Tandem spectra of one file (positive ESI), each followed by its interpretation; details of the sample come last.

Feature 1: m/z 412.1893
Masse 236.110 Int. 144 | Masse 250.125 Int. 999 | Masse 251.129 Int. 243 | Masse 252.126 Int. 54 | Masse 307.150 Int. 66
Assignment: Tentatively CC(C)CCCCCc1nc(CCC(=O)N=CC(=O)NC(CO)C(=O)O)cs1 or a related isomer (C19H29N3O5S, [M+H]+). Class: Carboxylic acids and derivatives. Estimated probability 0.61. Elutes at 9.9 min.
Candidates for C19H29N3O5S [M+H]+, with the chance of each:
CC(C)CCCCCc1nc(CCC(=O)N=CC(=O)NC(CO)C(=O)O)cs1 (40%)
something else (60%)
Peak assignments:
252.126 C10H22NO4S+
250.125 C14H20NOS+
236.110 C13H18NOS+

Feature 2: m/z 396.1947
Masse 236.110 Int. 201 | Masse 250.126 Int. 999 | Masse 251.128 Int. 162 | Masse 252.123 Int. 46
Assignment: Likely formula C19H29N3O4S ([M+H]+, ion C19H30N3O4S+). Class: Carboxylic acids and derivatives. Estimated probability 0.85. Elutes at 10.6 min.
Peak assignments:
252.123 C13H18NO4+
250.126 C14H20NOS+
236.110 C13H18NOS+

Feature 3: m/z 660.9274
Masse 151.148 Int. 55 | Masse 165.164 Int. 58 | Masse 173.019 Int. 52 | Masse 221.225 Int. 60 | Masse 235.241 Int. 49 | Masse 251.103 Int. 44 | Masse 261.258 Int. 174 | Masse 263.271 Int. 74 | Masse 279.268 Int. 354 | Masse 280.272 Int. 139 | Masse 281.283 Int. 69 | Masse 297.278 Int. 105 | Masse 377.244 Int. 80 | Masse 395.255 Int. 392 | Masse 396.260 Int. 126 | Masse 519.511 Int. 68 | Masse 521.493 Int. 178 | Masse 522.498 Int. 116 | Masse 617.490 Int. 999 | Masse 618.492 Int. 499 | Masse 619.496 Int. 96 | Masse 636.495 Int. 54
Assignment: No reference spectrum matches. No formula scored well. Small ions: 165.164 C12H21+, 151.148 C11H19+. Elutes at 16.9 min.

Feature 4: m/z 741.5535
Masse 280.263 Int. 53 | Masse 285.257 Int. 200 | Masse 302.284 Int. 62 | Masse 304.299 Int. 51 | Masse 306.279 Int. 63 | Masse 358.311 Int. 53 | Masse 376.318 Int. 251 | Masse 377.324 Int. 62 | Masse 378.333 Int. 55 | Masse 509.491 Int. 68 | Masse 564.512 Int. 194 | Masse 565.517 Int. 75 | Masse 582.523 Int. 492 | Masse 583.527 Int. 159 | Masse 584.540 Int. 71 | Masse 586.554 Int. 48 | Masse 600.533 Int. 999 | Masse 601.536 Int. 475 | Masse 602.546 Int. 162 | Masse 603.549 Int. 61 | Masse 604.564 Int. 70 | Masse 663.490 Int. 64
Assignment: Ion formula probably C41H78N2O7P+. Estimated probability 0.61. Elutes at 17.6 min.
Peak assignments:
604.564 C39H74NO3+
600.533 C39H70NO3+
586.554 C39H72NO2+
584.540 C39H70NO2+
582.523 C39H68NO2+
509.491 C33H65O3+
358.311 C24H40NO+
306.279 C20H36NO+
304.299 C21H38N+
302.284 C21H36N+
285.257 C21H33+
280.263 C18H34NO+

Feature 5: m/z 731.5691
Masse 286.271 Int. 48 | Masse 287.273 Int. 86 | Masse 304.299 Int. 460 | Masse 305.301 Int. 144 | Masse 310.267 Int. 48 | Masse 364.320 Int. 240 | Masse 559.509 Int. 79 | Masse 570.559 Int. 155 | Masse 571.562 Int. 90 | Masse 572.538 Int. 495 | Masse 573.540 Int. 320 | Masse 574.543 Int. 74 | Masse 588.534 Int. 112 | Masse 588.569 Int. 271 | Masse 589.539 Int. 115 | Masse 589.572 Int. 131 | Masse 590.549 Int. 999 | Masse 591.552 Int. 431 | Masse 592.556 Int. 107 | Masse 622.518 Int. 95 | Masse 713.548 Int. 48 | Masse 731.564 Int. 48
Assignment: A weak lead: PE-Cer 38:2;O3, C40H79N2O7P, [M+H]+. Estimated probability 0.53. Elutes at 19.3 min.
Peak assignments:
731.564 C40H80N2O7P+ precursor
622.518 C34H73NO6P+
590.549 C38H72NO3+
588.569 C39H74NO2+
588.534 C38H70NO3+
572.538 C38H70NO2+
571.562 C36H75O4+
570.559 C39H72NO+
559.509 C37H67O3+
364.320 C23H42NO2+
304.299 C21H38N+
287.273 C21H35+

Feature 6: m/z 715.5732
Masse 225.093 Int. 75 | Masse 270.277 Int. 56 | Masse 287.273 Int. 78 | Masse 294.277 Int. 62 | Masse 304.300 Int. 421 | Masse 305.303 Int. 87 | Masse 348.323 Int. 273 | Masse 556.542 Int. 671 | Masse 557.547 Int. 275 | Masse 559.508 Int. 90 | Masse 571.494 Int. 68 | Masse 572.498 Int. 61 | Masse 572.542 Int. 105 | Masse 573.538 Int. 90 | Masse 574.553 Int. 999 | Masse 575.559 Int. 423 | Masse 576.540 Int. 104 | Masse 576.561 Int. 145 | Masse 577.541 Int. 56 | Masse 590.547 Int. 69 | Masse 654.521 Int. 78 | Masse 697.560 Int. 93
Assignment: A weak lead: PE-Cer 38:2;O2, C40H79N2O6P, [M+H]+. Estimated probability 0.52. Elutes at 19.3 min.
Peak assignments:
697.560 C40H78N2O5P+
654.521 C38H73NO5P+
590.547 C38H72NO3+
577.541 C33H74N2O3P+
574.553 C38H72NO2+
572.542 C38H70NO2+
348.323 C23H42NO+
304.300 C21H38N+
294.277 C19H36NO+
287.273 C21H35+
270.277 C17H36NO+
225.093 C15H13O2+

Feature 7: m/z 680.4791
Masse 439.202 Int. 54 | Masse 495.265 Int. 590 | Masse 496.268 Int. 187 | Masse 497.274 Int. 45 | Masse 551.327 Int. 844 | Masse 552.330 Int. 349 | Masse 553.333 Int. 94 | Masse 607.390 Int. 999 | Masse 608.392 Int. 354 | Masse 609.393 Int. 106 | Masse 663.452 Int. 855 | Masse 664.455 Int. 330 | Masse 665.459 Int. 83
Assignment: Likely Tris(2,4-di-tert-butylphenyl)phosphate, CC(C)(C)c1ccc(OP(=O)(Oc2ccc(C(C)(C)C)cc2C(C)(C)C)Oc2ccc(C(C)(C)C)cc2C(C)(C)C)c(C(C)(C)C)c1 (C42H63O4P, [M+NH4]+). Class: Organic phosphoric acids and derivatives. Estimated probability 0.80. Elutes at 19.5 min.
Candidates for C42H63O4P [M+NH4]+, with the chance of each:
Tris(2,4-di-tert-butylphenyl)phosphate, CC(C)(C)c1ccc(OP(=O)(Oc2ccc(C(C)(C)C)cc2C(C)(C)C)Oc2ccc(C(C)(C)C)cc2C(C)(C)C)c(C(C)(C)C)c1 (80%)
something else (20%)
Peak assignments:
663.452 C42H64O4P+
607.390 C38H56O4P+
551.327 C34H48O4P+
495.265 C30H40O4P+
439.202 C26H32O4P+

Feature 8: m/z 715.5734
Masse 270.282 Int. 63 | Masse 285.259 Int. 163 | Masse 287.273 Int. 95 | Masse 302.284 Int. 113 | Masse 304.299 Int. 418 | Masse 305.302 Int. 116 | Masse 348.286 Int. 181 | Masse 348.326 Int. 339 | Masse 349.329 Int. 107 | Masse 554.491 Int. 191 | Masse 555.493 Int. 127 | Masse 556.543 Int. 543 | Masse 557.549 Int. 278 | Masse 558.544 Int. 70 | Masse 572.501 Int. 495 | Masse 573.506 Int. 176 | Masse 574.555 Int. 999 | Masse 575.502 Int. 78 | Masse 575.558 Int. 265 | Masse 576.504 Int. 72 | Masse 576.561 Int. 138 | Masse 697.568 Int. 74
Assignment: A weak lead: PE-Cer 38:2;O2, C40H79N2O6P, [M+H]+. Estimated probability 0.51. Elutes at 19.7 min.
Peak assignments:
697.568 C40H78N2O5P+
574.555 C38H72NO2+
572.501 C37H66NO3+
556.543 C38H70NO+
554.491 C37H64NO2+
348.326 C23H42NO+
304.299 C21H38N+
302.284 C21H36N+
287.273 C21H35+
285.259 C21H33+

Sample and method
Species: Sorangium cellulosum
MS platform: maXis 4G
Study design: Method development for SPL-MS2, a data acquisition approach for LC-MS2 of myxobacterial extracts, compared with standard auto-MS2. Two Sorangium cellulosum strains were grown in several media, and extracts pooled from three biological replicates were measured in technical triplicate, together with medium blanks.
Strain: So ceGT47
Extract: culture extract
Medium: H medium
Method: auto-MS2
Data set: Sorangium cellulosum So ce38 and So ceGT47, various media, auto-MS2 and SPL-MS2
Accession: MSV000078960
